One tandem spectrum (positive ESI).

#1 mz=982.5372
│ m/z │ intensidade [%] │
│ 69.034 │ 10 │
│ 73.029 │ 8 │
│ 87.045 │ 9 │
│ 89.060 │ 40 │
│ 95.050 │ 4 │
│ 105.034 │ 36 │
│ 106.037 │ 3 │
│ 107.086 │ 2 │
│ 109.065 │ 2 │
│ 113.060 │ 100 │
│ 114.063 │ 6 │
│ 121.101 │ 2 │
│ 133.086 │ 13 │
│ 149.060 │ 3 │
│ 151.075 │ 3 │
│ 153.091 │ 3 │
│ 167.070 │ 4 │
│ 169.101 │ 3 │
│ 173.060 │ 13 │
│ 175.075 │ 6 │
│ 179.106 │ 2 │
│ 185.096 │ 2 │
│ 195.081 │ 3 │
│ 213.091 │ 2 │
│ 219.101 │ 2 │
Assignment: Fragments with one fitting formula: 89.060 C4H9O2+, 87.045 C4H7O2+, 73.029 C3H5O2+. Possible markers: 89.060 (polyethylene glycol unit). It comes off at 23.8 min.

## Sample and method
Sample origin: Theonella swinhoei
MS platform: Q Exactive
Strain: yellow chemotype
Study: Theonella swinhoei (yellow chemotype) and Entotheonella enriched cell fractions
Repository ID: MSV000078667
